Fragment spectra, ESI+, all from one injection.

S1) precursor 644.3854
81.0702:61 <C6H9+>
85.0286:98 <C4H5O2+>
91.0391:63 <C3H7O3+>
95.0856:110 <C7H11+>
97.0285:50 <C5H5O2+>
109.1013:65 <C8H13+>
123.1169:46 <C9H15+>
127.0390:50 <C6H7O3+>
145.0497:67 <C6H9O4+>
163.0604:52 <C6H11O5+>
211.2058:163 <C14H27O+>
229.2167:43 <C14H29O2+>
285.2427:999 <C17H33O3+>
303.2533:268 <C17H35O4+>
Call: Ion formula probably C29H58NO14+. Elutes at 565 s.

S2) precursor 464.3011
106.0500:486 <C3H8NO3+>
107.0856:548 <C8H11+>
109.1013:772 <C8H13+>
121.1013:639 <C9H13+>
133.1013:445 <C10H13+>
135.1170:757 <C10H15+>
151.1118:618 <C10H15O+>
159.1171:535 <C12H15+>
171.1169:494 <C13H15+>
185.1326:517 <C14H17+>
226.1469:680
227.1505:585
422.2421:999
428.2801:659 <C26H38NO4+>
Call: Composition C26H42NO6+; not identified further. Elutes at 563 s.

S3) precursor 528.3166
93.0700:469 <C7H9+>
105.0700:451 <C8H9+>
107.0857:457 <C8H11+>
119.0858:607 <C9H11+>
121.1014:455 <C9H13+>
131.0858:580 <C10H11+>
133.1014:591 <C10H13+>
145.1014:628 <C11H13+>
159.1171:557 <C12H15+>
173.1328:584 <C13H17+>
215.1798:999 <C16H23+>
229.1958:444 <C17H25+>
239.1802:561 <C18H23+>
257.1907:450 <C18H25O+>
Call: Ion formula probably C27H46NO9+. Elutes at 576 s.

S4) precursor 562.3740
86.0966:43 <C5H12N+>
104.1071:999 <C5H14NO+>
132.1020:221 <C6H14NO2+>
178.1075:51 <C7H16NO4+>
562.3745:585 <C32H52NO7+ (precursor)>
Call: [M+H]+ of C32H51NO7; a weak lead is LDGCC 22:6, CCC=CCC=CCC=CCC=CCC=CCC=CCCC(=O)OCC(O)COC(OCC[N+](C)(C)C)C(=O)[O-] or something close to it. Elutes at 581 s.
Chance of each structure for C32H51NO7 [M+H]+: LDGCC 22:6, CCC=CCC=CCC=CCC=CCC=CCC=CCCC(=O)OCC(O)COC(OCC[N+](C)(C)C)C(=O)[O-], p=67%; CCC=CCC=CCC=CCC=CCC=CCC=CCCC(=O)OC(CO)COC(OCC[N+](C)(C)C)C(=O)[O-] (in silico), p=3%; not listed, p=30%

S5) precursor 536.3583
86.0967:49 <C5H12N+>
104.1071:999 <C5H14NO+>
132.1021:218 <C6H14NO2+>
139.0154:37
155.0706:52 <C8H11O3+>
178.1077:55 <C7H16NO4+>
187.0968:157 <C9H15O4+>
359.1705:46
536.3589:724 <C30H50NO7+ (precursor)>
Call: Likely LDGCC 20:5, CCC=CCC=CCC=CCC=CCC=CCCCC(=O)OCC(O)COC(OCC[N+](C)(C)C)C(=O)[O-] or a close isomer (C30H49NO7, [M+H]+). Elutes at 569 s.
Chance of each structure for C30H49NO7 [M+H]+: LDGCC 20:5, CCC=CCC=CCC=CCC=CCC=CCCCC(=O)OCC(O)COC(OCC[N+](C)(C)C)C(=O)[O-], p=23%; not listed, p=77%

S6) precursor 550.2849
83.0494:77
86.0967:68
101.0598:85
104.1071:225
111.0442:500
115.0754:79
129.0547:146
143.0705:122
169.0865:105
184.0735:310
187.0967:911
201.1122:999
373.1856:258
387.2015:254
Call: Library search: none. Ranked ion formulas (unconfirmed): C25H44NO12+ (95% of fragment height). Small ions: 169.0865 C9H13O3+, 143.0705 C7H11O3+, 129.0547 C6H9O3+, 115.0754 C6H11O2+, 111.0442 C6H7O2+, 104.1071 C5H14NO+, 101.0598 C5H9O2+, 86.0967 C5H12N+, 83.0494 C5H7O+. Often a marker: 104.1071 (choline); isomers are possible. Elutes at 558 s.

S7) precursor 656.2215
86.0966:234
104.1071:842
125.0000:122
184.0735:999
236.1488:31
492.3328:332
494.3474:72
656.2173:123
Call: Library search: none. Formula: undetermined. Small ions: 104.1071 C5H14NO+, 86.0966 C5H12N+. Often a marker: 104.1071 (choline); isomers are possible. Elutes at 580 s.

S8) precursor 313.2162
81.0701:262 <C6H9+>
95.0857:539 <C7H11+>
123.0805:295 <C8H11O+>
129.0700:317 <C10H9+>
143.0857:282 <C11H11+>
157.1015:305 <C12H13+>
169.1014:299 <C13H13+>
171.1170:334 <C13H15+>
183.1170:286 <C14H15+>
239.1794:312 <C18H23+>
263.1806:270 <C20H23+>
268.2638:675
281.1902:343 <C20H25O+>
313.2161:999 <C21H29O2+ (precursor)>
Call: Composition C21H29O2+; not identified further. Elutes at 560 s.

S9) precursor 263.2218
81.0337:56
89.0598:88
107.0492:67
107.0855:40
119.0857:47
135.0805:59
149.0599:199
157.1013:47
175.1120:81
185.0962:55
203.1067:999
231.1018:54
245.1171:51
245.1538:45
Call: Composition C14H31O4+; not identified further. A better scan would help confirm this. Much of the strong signal is not assigned to this ion. Elutes at 566 s.

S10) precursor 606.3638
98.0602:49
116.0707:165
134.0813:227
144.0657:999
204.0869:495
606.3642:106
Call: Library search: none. Ranked ion formulas (unconfirmed): C33H52NO9+ (100% of fragment height). Small ions: 144.0657 C6H10NO3+, 134.0813 C5H12NO3+, 116.0707 C5H10NO2+. Elutes at 587 s.

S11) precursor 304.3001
91.0543:423 <C7H7+>
212.2374:262 <C14H30N+>
304.3001:999 <C21H38N+ (precursor)>
Call: Benzododecinium, CCCCCCCCCCCC[N+](C)(C)Cc1ccccc1 or a close isomer (C21H38N, [M]+). Likely class: Benzene and substituted derivatives. Elutes at 580 s.
Chance of each structure for C21H38N [M]+: Benzododecinium, CCCCCCCCCCCC[N+](C)(C)Cc1ccccc1, p=97%; not listed, p=3%

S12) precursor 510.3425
86.0966:40
104.1071:999 <C5H14NO+>
132.1021:198 <C6H14NO2+>
310.2461:31
510.3429:740 <C28H48NO7+ (precursor)>
Call: Likely LDGCC 18:4, CCC=CCC=CCC=CCC=CCCCCC(=O)OCC(O)COC(OCC[N+](C)(C)C)C(=O)[O-] or a close isomer (C28H47NO7, [M+H]+). Likely class: Fatty Acyls. Elutes at 561 s.
Chance of each structure for C28H47NO7 [M+H]+: LDGCC 18:4, CCC=CCC=CCC=CCC=CCCCCC(=O)OCC(O)COC(OCC[N+](C)(C)C)C(=O)[O-], p=78%; not listed, p=22%

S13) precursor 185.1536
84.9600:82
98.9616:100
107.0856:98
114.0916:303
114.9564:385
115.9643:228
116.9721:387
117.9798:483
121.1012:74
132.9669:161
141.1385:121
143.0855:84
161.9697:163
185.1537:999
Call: Ion formula probably C11H21O2+. Possibly formed in the source. Much of the strong signal is not assigned to this ion. Elutes at 574 s.

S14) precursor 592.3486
93.0700:46 <C7H9+>
98.0602:70 <C5H8NO+>
102.0550:86 <C4H8NO2+>
104.1071:150 <C5H14NO+>
105.1105:44
116.0708:213 <C5H10NO2+>
130.0501:632 <C5H8NO3+>
134.0813:586 <C5H12NO3+>
144.0657:999 <C6H10NO3+>
162.0768:56 <C6H12NO4+>
190.0712:697 <C7H12NO5+>
282.1190:65 <C10H20NO8+>
533.2542:61
592.3495:365 <C32H50NO9+ (precursor)>
Call: Ion formula probably C32H50NO9+. A better scan would help confirm this. Elutes at 589 s.

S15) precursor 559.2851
79.0545:193 <C6H7+>
81.0701:146 <C6H9+>
91.0543:212 <C7H7+>
93.0700:207 <C7H9+>
95.0856:139 <C7H11+>
105.0700:142 <C8H9+>
117.0700:115 <C9H9+>
119.0857:150 <C9H11+>
131.0856:175 <C10H11+>
139.0156:999 <C3H8O4P+>
145.1013:114 <C11H13+>
195.0418:168 <C6H12O5P+>
213.0524:161 <C6H14O6P+>
359.2584:288 <C23H35O3+>
Call: Ion formula probably C28H48O7PS+. Elutes at 575 s.

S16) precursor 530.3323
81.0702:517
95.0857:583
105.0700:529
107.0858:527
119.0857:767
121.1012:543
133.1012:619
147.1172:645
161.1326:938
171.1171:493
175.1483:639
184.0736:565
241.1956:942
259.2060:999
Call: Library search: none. Ranked ion formulas (unconfirmed): C27H48NO9+ (100% of fragment height). Assuming C27H48NO9+: fragments: 259.2060 C18H27O+, 241.1956 C18H25+, 175.1483 C13H19+, 171.1171 C13H15+, 161.1326 C12H17+, 147.1172 C11H15+, 133.1012 C10H13+, 121.1012 C9H13+, 119.0857 C9H11+, 107.0858 C8H11+, 105.0700 C8H9+, 95.0857 C7H11+, 81.0702 C6H9+. Elutes at 585 s.

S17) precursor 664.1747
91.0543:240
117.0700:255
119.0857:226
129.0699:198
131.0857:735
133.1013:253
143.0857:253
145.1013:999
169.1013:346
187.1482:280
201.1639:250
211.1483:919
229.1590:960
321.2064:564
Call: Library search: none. Formula: undetermined. Small ions: 169.1013 C13H13+, 145.1013 C11H13+, 143.0857 C11H11+, 133.1013 C10H13+, 131.0857 C10H11+, 129.0699 C10H9+, 119.0857 C9H11+, 117.0700 C9H9+, 91.0543 C7H7+. Often a marker: 91.0543 (benzyl or tropylium); isomers are possible. Elutes at 573 s.

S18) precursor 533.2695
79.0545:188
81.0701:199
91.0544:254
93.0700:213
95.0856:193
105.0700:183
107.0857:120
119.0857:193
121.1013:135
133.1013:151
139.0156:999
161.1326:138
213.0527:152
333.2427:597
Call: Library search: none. Formula: undetermined. Small ions: 161.1326 C12H17+, 133.1013 C10H13+, 121.1013 C9H13+, 119.0857 C9H11+, 107.0857 C8H11+, 105.0700 C8H9+, 95.0856 C7H11+, 93.0700 C7H9+, 91.0544 C7H7+, 81.0701 C6H9+, 79.0545 C6H7+. Often a marker: 91.0544 (benzyl or tropylium); isomers are possible. Elutes at 561 s.

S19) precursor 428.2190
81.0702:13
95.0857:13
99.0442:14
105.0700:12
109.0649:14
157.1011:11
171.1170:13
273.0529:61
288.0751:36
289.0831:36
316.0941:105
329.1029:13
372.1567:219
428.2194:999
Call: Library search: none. Ranked ion formulas (unconfirmed): C21H35NO6P+ (94% of fragment height). Losses from the precursor: C4H8 to 372.1567. Small ions: 171.1170 C13H15+, 157.1011 C12H13+, 109.0649 C7H9O+, 105.0700 C8H9+, 99.0442 C5H7O2+, 95.0857 C7H11+, 81.0702 C6H9+. Elutes at 572 s.

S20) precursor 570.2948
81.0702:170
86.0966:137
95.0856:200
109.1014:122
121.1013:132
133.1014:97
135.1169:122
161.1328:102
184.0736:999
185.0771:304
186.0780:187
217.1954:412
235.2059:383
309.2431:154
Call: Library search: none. Ranked ion formulas (unconfirmed): C28H45ClN3O7+ (95% of fragment height). Small ions: 161.1328 C12H17+, 135.1169 C10H15+, 133.1014 C10H13+, 121.1013 C9H13+, 109.1014 C8H13+, 95.0856 C7H11+, 86.0966 C5H12N+, 81.0702 C6H9+. Elutes at 587 s.

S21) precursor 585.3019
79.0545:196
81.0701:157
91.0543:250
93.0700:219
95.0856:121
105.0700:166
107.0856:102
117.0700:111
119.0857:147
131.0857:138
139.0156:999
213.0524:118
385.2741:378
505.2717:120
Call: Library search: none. Formula: undetermined. Small ions: 131.0857 C10H11+, 119.0857 C9H11+, 117.0700 C9H9+, 107.0856 C8H11+, 105.0700 C8H9+, 95.0856 C7H11+, 93.0700 C7H9+, 91.0543 C7H7+, 81.0701 C6H9+, 79.0545 C6H7+. Often a marker: 91.0543 (benzyl or tropylium); isomers are possible. Elutes at 589 s.

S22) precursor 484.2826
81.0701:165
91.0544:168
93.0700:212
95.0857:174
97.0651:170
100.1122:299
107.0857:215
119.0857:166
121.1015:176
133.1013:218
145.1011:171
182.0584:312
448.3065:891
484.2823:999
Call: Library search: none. Formula: undetermined. Losses from the precursor: HCl to 448.3065. Small ions: 145.1011 C11H13+, 133.1013 C10H13+, 121.1015 C9H13+, 119.0857 C9H11+, 107.0857 C8H11+, 100.1122 C6H14N+, 97.0651 C6H9O+, 95.0857 C7H11+, 93.0700 C7H9+, 91.0544 C7H7+, 81.0701 C6H9+. Often a marker: 91.0544 (benzyl or tropylium); isomers are possible. Elutes at 571 s.

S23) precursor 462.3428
95.0858:30
104.1071:968 <C5H14NO+>
119.0857:31
132.1020:200 <C6H14NO2+>
462.3430:999 <C24H48NO7+ (precursor)>
Call: [M+H]+ of C24H47NO7; a weak lead is LDGCC 14:0, CCCCCCCCCCCCCC(=O)OCC(O)COC(OCC[N+](C)(C)C)C(=O)[O-] or something close to it. Elutes at 572 s.
Chance of each structure for C24H47NO7 [M+H]+: LDGCC 14:0, CCCCCCCCCCCCCC(=O)OCC(O)COC(OCC[N+](C)(C)C)C(=O)[O-], p=44%; not listed, p=56%

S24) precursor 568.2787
81.0701:233 <C6H9+>
93.0700:258 <C7H9+>
95.0856:175 <C7H11+>
107.0857:206 <C8H11+>
121.1013:278 <C9H13+>
131.0856:172 <C10H11+>
133.1013:193 <C10H13+>
135.1169:564 <C10H15+>
147.1169:197 <C11H15+>
149.1327:406 <C11H17+>
159.1171:233 <C12H15+>
173.1328:202 <C13H17+>
215.1798:999 <C16H23+>
233.1903:960 <C16H25O+>
Call: A weak lead: SQMG 16:3, C25H42O11S, [M+NH4]+. Elutes at 564 s.

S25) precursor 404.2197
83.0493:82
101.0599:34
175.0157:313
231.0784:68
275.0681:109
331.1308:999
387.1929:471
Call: Likely metal adduct ion. Elutes at 566 s.

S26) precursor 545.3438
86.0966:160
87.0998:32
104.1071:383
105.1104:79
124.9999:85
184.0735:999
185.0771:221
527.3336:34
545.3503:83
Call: A weak lead: LPC 20:4, C28H50NO7P, [M+H]+. What was isolated is the M+1 isotope of that ion. Elutes at 586 s.

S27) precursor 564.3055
86.0966:150 <C5H12N+>
104.1071:999 <C5H14NO+>
146.9819:131 <C2H5NaO4P+>
505.2333:430 <C25H39NaO7P+>
564.3051:68 <C28H48NNaO7P+ (precursor)>
Call: A weak lead: LPC 20:5, C28H48NO7P, [M+Na]+. Elutes at 575 s.

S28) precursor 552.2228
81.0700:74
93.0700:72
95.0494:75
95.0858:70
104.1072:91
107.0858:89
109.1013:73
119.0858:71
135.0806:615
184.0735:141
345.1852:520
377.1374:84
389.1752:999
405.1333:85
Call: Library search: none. Ranked ion formulas (unconfirmed): C30H34NO9+ (96% of fragment height). Assuming C30H34NO9+: fragment formulas: 405.1333 C24H21O6+, 389.1752 C25H25O4+, 345.1852 C24H25O2+, 135.0806 C9H11O+, 119.0858 C9H11+, 109.1013 C8H13+, 107.0858 C8H11+, 104.1072 C5H14NO+, 95.0858 C7H11+, 95.0494 C6H7O+, 93.0700 C7H9+, 81.0700 C6H9+. Elutes at 580 s.

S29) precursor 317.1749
88.0758:580
91.0543:205 <C7H7+>
93.0700:306 <C7H9+>
107.0853:255 <C8H11+>
117.0699:229 <C9H9+>
119.0856:207 <C9H11+>
121.0649:228 <C8H9O+>
135.0805:589 <C9H11O+>
163.0755:723 <C10H11O2+>
195.1017:999 <C11H15O3+>
223.0965:291 <C12H15O4+>
256.2355:314
299.1641:202 <C19H23O3+>
317.1744:490 <C19H25O4+ (precursor)>
Call: Likely formula C19H24O4 ([M+H]+, ion C19H25O4+). Elutes at 565 s.

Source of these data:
Source given for the study: Ocean Environmental Samples
Instrument: Q Exactive
Sample metadata: method: Q Exactive
Study: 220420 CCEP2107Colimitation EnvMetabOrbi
Tags: Ocean
MassIVE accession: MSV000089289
